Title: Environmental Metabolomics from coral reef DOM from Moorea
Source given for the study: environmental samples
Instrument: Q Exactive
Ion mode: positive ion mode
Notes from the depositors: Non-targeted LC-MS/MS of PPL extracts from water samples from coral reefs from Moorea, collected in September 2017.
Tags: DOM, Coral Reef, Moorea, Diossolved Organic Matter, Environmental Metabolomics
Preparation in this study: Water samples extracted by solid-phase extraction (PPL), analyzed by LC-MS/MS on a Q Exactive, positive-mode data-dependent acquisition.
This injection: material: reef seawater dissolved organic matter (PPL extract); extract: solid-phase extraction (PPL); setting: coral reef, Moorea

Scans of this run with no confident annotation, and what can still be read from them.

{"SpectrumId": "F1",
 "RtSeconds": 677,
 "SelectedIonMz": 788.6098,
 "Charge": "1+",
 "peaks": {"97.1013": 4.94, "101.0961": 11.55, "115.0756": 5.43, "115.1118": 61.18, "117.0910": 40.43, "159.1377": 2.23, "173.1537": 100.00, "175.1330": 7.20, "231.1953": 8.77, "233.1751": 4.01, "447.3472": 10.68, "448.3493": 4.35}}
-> Ion C40H86NO13+, likely [M+NH4]+ of C40H82O13; structure open. Estimated probability 0.88.
Assigned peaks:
  m/z 97.1013 C7H13+
  m/z 101.0961 C6H13O+
  m/z 115.0756 C6H11O2+
  m/z 115.1118 C7H15O+
  m/z 117.0910 C6H13O2+
  m/z 173.1537 C10H21O2+
  m/z 175.1330 C9H19O3+
  m/z 231.1953 C13H27O3+
  m/z 233.1751 C12H25O4+
Possible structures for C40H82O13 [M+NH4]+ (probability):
  CCCCOCC(C)OCC(C)OCC(C)OCC(C)OCC(C)OCC(C)OCC(C)OCC(C)OCC(C)OCC(C)OCC(C)OCC(C)O: 49%
  CCCCOC(C)COC(C)COC(C)COC(C)COC(C)COC(C)COC(C)COC(C)COC(C)COC(C)COC(C)COC(C)CO: 15%
  not listed: 36%

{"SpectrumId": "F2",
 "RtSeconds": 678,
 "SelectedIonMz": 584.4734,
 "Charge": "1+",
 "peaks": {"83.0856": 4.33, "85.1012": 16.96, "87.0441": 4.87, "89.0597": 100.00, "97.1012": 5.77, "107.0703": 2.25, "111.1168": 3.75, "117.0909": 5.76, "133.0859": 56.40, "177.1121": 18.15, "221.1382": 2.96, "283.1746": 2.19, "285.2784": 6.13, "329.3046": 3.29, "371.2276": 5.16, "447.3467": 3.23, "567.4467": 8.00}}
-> [M+NH4]+ of C30H62O9; a weak lead is CCCCCCCCCCCCCCOCCOCCOCCOCCOCCOCCOCCOCCO or something close to it. Class: Organooxygen compounds. Estimated probability 0.65.
Assigned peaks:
  m/z 83.0856 C6H11+
  m/z 85.1012 C6H13+
  m/z 87.0441 C4H7O2+
  m/z 89.0597 C4H9O2+
  m/z 97.1012 C7H13+
  m/z 117.0909 C6H13O2+
  m/z 133.0859 C6H13O3+
  m/z 177.1121 C8H17O4+
  m/z 285.2784 C18H37O2+
  m/z 371.2276 C16H35O9+
  m/z 567.4467 C30H63O9+ (NH3 lost)
Possible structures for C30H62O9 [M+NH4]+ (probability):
  CCCCCCCCCCCCCCOCCOCCOCCOCCOCCOCCOCCOCCO: 65%
  not listed: 35%

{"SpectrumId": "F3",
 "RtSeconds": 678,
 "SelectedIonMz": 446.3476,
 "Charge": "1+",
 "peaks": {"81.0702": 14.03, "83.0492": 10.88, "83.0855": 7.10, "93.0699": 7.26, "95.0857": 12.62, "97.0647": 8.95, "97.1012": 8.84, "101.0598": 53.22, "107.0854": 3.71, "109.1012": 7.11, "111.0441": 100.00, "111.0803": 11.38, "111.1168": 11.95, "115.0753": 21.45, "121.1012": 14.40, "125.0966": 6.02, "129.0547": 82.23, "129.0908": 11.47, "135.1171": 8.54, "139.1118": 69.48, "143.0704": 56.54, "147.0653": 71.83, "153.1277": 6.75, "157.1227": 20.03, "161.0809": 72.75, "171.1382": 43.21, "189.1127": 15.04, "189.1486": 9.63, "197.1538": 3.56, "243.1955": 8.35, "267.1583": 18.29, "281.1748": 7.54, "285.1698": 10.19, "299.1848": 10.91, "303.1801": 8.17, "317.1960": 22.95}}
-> [M+NH4]+ of C24H44O6; a weak lead is 6-(2-hexadecanoyloxyethoxy)-6-oxohexanoic acid, CCCCCCCCCCCCCCCC(=O)OCCOC(=O)CCCCC(=O)O or something close to it. Class: Fatty Acyls. Estimated probability 0.51.
Assigned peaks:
  m/z 81.0702 C6H9+
  m/z 83.0492 C5H7O+
  m/z 83.0855 C6H11+
  m/z 93.0699 C7H9+
  m/z 95.0857 C7H11+
  m/z 97.0647 C6H9O+
  m/z 97.1012 C7H13+
  m/z 101.0598 C5H9O2+
  m/z 109.1012 C8H13+
  m/z 111.0441 C6H7O2+
  m/z 111.0803 C7H11O+
  m/z 111.1168 C8H15+
  m/z 115.0753 C6H11O2+
  m/z 121.1012 C9H13+
  m/z 125.0966 C8H13O+
  m/z 129.0547 C6H9O3+
  m/z 129.0908 C7H13O2+
  m/z 135.1171 C10H15+
  m/z 139.1118 C9H15O+
  m/z 143.0704 C7H11O3+
  m/z 147.0653 C6H11O4+
  m/z 153.1277 C10H17O+
  m/z 157.1227 C9H17O2+
  m/z 161.0809 C7H13O4+
  m/z 171.1382 C10H19O2+
  m/z 189.1127 C9H17O4+
  m/z 189.1486 C10H21O3+
  m/z 243.1955 C14H27O3+
  m/z 303.1801 C15H27O6+
  m/z 317.1960 C16H29O6+

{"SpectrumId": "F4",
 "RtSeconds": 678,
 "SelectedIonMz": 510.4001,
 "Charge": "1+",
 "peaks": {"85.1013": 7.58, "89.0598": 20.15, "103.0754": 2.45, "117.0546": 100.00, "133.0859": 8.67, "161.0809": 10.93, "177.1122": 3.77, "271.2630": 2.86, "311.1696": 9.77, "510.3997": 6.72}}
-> [M+NH4]+ of C26H52O8; a weak lead is CCCCCCCCCCCCCOCCOCCOCCOCCOCCOCC(=O)OC or something close to it. Estimated probability 0.52.
Assigned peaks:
  m/z 85.1013 C6H13+
  m/z 89.0598 C4H9O2+
  m/z 117.0546 C5H9O3+
  m/z 133.0859 C6H13O3+
  m/z 161.0809 C7H13O4+
  m/z 311.1696 C13H27O8+
  m/z 510.3997 precursor
Possible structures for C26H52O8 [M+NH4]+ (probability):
  CCCCCCCCCCCCCOCCOCCOCCOCCOCCOCC(=O)OC: 52%
  not listed: 48%

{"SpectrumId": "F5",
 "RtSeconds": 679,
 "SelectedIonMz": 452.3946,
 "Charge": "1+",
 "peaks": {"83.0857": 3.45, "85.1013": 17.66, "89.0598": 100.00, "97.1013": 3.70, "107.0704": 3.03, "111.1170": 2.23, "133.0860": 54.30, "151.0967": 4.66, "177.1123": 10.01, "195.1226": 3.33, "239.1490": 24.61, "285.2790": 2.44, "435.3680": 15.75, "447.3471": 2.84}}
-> Likely CCCCCCCCCCCCCCOCCOCCOCCOCCOCCO or a close isomer (C24H50O6, [M+NH4]+). Estimated probability 0.73.
Assigned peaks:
  m/z 85.1013 C6H13+
  m/z 151.0967 C6H15O4+
  m/z 239.1490 C10H23O6+
  m/z 435.3680 C24H51O6+ (NH3 lost)
Possible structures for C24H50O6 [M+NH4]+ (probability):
  CCCCCCCCCCCCCCOCCOCCOCCOCCOCCO: 73%
  not listed: 27%

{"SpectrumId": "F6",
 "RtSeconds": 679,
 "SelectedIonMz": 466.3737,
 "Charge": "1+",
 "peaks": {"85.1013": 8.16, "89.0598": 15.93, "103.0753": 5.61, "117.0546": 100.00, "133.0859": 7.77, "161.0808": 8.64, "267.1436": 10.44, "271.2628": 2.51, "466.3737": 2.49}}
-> [M+NH4]+ of C24H48O7; a weak lead is CCCCCCCCCCCCCOCCOCCOCCOCCOCC(=O)OC or something close to it. Class: Carboxylic acids and derivatives. Estimated probability 0.62.
Assigned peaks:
  m/z 85.1013 C6H13+
  m/z 103.0753 C5H11O2+
  m/z 117.0546 C5H9O3+
  m/z 161.0808 C7H13O4+
  m/z 267.1436 C11H23O7+
  m/z 466.3737 precursor
Possible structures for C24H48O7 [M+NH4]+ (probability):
  CCCCCCCCCCCCCOCCOCCOCCOCCOCC(=O)OC: 62%
  not listed: 38%

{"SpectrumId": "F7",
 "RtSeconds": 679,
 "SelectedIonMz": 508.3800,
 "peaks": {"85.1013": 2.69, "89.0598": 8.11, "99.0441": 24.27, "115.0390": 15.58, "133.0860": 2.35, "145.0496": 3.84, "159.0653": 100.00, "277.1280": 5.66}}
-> By mass alone: 159.0653 C7H11O4+, 115.0390 C5H7O3+, 99.0441 C5H7O2+, 89.0598 C4H9O2+. No formula scored well. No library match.

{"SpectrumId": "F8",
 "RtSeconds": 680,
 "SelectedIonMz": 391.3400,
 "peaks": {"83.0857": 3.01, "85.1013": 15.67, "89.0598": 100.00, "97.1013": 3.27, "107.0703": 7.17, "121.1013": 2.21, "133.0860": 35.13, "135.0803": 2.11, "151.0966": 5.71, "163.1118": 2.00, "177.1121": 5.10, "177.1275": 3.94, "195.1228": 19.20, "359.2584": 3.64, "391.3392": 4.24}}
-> [M+H]+ of C22H46O5; a weak lead is 2-[2-[2-(2-tetradecoxyethoxy)ethoxy]ethoxy]ethanol, CCCCCCCCCCCCCCOCCOCCOCCOCCO or something close to it. Class: Organooxygen compounds. Estimated probability 0.61.
Assigned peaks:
  m/z 85.1013 C6H13+
  m/z 107.0703 C4H11O3+
  m/z 151.0966 C6H15O4+
  m/z 195.1228 C8H19O5+
  m/z 391.3392 precursor
Possible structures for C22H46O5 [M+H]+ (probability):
  2-[2-[2-(2-tetradecoxyethoxy)ethoxy]ethoxy]ethanol, CCCCCCCCCCCCCCOCCOCCOCCOCCO: 61%
  not listed: 39%

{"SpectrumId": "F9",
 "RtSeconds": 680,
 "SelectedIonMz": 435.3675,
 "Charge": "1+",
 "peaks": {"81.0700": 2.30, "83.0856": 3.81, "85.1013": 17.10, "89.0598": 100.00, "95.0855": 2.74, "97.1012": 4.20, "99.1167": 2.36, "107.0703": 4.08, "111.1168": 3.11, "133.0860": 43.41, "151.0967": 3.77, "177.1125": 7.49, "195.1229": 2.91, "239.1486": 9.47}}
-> [M+H]+ of C24H50O6; a weak lead is CCCCCCCCCCCCCCOCCOCCOCCOCCOCCO or something close to it. Estimated probability 0.57.
Assigned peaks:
  m/z 85.1013 C6H13+
  m/z 97.1012 C7H13+
  m/z 107.0703 C4H11O3+
  m/z 239.1486 C10H23O6+
Possible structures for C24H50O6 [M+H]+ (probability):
  CCCCCCCCCCCCCCOCCOCCOCCOCCOCCO: 57%
  not listed: 43%

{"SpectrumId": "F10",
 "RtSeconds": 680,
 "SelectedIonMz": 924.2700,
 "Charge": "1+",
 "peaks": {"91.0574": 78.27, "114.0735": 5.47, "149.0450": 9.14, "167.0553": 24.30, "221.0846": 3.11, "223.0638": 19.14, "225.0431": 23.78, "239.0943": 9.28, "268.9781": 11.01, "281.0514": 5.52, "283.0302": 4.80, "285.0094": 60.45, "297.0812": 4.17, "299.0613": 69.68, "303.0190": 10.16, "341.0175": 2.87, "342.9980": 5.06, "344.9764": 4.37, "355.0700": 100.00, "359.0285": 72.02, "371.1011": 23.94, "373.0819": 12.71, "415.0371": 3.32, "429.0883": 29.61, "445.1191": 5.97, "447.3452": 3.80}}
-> Reads as siloxane background ion. Estimated probability 0.95.

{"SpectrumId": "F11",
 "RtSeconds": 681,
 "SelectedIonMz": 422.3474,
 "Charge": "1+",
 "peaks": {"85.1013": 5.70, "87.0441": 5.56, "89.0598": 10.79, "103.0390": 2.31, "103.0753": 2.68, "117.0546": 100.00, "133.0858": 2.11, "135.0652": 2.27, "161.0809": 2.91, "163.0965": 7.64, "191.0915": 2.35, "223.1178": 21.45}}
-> [M+NH4]+ of C22H44O6; a weak lead is methyl 2-[2-[2-(2-tridecoxyethoxy)ethoxy]ethoxy]acetate, CCCCCCCCCCCCCOCCOCCOCCOCC(=O)OC or something close to it. Estimated probability 0.62.
Assigned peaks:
  m/z 85.1013 C6H13+
  m/z 87.0441 C4H7O2+
  m/z 117.0546 C5H9O3+
  m/z 163.0965 C7H15O4+
  m/z 223.1178 C9H19O6+
Possible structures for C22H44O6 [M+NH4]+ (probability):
  methyl 2-[2-[2-(2-tridecoxyethoxy)ethoxy]ethoxy]acetate, CCCCCCCCCCCCCOCCOCCOCCOCC(=O)OC: 62%
  not listed: 38%

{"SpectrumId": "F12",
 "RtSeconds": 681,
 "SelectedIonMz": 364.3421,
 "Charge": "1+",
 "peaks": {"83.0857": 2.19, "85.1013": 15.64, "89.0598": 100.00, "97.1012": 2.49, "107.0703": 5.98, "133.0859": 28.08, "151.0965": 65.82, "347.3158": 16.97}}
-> [M+NH4]+ of C20H42O4; a weak lead is 2-[2-(2-tetradecoxyethoxy)ethoxy]ethanol, CCCCCCCCCCCCCCOCCOCCOCCO or something close to it. Class: Organooxygen compounds. Estimated probability 0.61.
Assigned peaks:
  m/z 85.1013 C6H13+
  m/z 107.0703 C4H11O3+
  m/z 151.0965 C6H15O4+
  m/z 347.3158 C20H43O4+ (NH3 lost)
Possible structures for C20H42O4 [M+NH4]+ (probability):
  2-[2-(2-tetradecoxyethoxy)ethoxy]ethanol, CCCCCCCCCCCCCCOCCOCCOCCO: 61%
  not listed: 39%

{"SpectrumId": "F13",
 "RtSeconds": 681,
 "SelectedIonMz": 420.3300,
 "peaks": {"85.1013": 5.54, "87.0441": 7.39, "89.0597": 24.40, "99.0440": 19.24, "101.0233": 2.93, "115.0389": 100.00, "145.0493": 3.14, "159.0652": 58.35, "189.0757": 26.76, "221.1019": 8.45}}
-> Ion formula probably C22H46NO6+. A better scan would help confirm this. Estimated probability 0.51.
Assigned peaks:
  m/z 85.1013 C6H13+
  m/z 87.0441 C4H7O2+
  m/z 99.0440 C5H7O2+
  m/z 115.0389 C5H7O3+
  m/z 159.0652 C7H11O4+
  m/z 189.0757 C8H13O5+
  m/z 221.1019 C9H17O6+

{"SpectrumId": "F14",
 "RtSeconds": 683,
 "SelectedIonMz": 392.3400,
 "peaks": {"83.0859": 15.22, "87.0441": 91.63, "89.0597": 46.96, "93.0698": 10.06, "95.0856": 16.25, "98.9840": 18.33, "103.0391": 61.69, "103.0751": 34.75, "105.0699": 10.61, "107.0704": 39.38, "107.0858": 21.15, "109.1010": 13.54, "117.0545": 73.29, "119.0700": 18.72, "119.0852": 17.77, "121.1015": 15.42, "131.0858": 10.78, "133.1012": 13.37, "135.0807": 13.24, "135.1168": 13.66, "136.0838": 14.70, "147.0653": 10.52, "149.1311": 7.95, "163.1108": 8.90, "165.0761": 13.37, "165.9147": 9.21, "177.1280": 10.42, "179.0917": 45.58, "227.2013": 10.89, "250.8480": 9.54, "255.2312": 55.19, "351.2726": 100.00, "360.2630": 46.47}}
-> By mass alone: 165.0761 C6H13O5+, 147.0653 C6H11O4+, 135.1168 C10H15+, 135.0807 C9H11O+, 133.1012 C10H13+, 131.0858 C10H11+, 121.1015 C9H13+, 119.0852 C9H11+, 119.0700 C5H11O3+, 117.0545 C5H9O3+, 109.1010 C8H13+, 107.0858 C8H11+, 107.0704 C4H11O3+, 105.0699 C8H9+, 103.0751 C5H11O2+, 103.0391 C4H7O3+, 95.0856 C7H11+, 93.0698 C7H9+, 89.0597 C4H9O2+, 87.0441 C4H7O2+, 83.0859 C6H11+. No formula scored well. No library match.

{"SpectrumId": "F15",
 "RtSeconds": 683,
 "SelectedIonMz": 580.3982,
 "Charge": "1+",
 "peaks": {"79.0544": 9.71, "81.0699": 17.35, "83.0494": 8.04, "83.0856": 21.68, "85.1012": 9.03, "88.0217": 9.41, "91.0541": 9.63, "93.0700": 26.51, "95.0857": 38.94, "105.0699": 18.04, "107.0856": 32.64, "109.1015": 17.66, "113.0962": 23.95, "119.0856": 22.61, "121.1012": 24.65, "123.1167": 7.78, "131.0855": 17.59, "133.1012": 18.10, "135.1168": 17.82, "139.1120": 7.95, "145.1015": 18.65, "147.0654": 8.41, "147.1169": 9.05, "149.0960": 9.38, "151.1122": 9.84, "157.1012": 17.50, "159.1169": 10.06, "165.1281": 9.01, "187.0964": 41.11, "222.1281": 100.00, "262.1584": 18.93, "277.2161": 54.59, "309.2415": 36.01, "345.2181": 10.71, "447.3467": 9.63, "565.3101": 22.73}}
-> By mass alone: 165.1281 C11H17O+, 159.1169 C12H15+, 157.1012 C12H13+, 151.1122 C10H15O+, 149.0960 C10H13O+, 147.1169 C11H15+, 147.0654 C6H11O4+, 145.1015 C11H13+, 139.1120 C9H15O+, 135.1168 C10H15+, 133.1012 C10H13+, 131.0855 C10H11+, 123.1167 C9H15+, 121.1012 C9H13+, 119.0856 C9H11+, 113.0962 C7H13O+, 109.1015 C8H13+, 107.0856 C8H11+, 105.0699 C8H9+, 95.0857 C7H11+, 93.0700 C7H9+, 91.0541 C7H7+, 85.1012 C6H13+, 83.0856 C6H11+, 83.0494 C5H7O+, 81.0699 C6H9+, 79.0544 C6H7+. Formula candidates: C29H59NO8P+ (score 0.46, explains 95%); C36H54NO5+ (score 0.10, explains 95%). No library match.

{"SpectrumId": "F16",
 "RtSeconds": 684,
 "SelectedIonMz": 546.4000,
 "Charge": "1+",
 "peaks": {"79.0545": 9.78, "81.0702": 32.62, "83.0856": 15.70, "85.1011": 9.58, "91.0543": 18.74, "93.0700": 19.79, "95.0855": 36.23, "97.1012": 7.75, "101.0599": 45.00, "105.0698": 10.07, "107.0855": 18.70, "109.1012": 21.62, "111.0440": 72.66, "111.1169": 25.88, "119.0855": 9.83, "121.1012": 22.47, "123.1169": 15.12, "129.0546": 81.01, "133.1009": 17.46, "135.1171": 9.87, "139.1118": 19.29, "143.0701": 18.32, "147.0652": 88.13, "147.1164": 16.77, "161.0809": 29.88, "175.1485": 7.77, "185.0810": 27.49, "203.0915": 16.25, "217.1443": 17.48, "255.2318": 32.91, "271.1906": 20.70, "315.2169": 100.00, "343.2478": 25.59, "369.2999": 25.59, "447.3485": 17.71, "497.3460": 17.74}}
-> Ion formula probably C29H56NO8+.
Assigned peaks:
  m/z 79.0545 C6H7+
  m/z 81.0702 C6H9+
  m/z 83.0856 C6H11+
  m/z 85.1011 C6H13+
  m/z 91.0543 C7H7+
  m/z 93.0700 C7H9+
  m/z 95.0855 C7H11+
  m/z 97.1012 C7H13+
  m/z 101.0599 C5H9O2+
  m/z 105.0698 C8H9+
  m/z 107.0855 C8H11+
  m/z 109.1012 C8H13+
  m/z 111.0440 C6H7O2+
  m/z 111.1169 C8H15+
  m/z 119.0855 C9H11+
  m/z 121.1012 C9H13+
  m/z 123.1169 C9H15+
  m/z 129.0546 C6H9O3+
  m/z 133.1009 C10H13+
  m/z 135.1171 C10H15+
  m/z 139.1118 C9H15O+
  m/z 143.0701 C7H11O3+
  m/z 147.0652 C6H11O4+
  m/z 147.1164 C11H15+
  m/z 161.0809 C7H13O4+
  m/z 175.1485 C13H19+
  m/z 185.0810 C9H13O4+
  m/z 203.0915 C9H15O5+
  m/z 217.1443 C11H21O4+
  m/z 255.2318 C16H31O2+
  m/z 271.1906 C15H27O4+
  m/z 315.2169 C17H31O5+
  m/z 343.2478 C19H35O5+
  m/z 369.2999 C22H41O4+
  m/z 447.3485 C28H47O4+ (CH9NO4 lost)
  m/z 497.3460 C28H49O7+ (CH7NO lost)
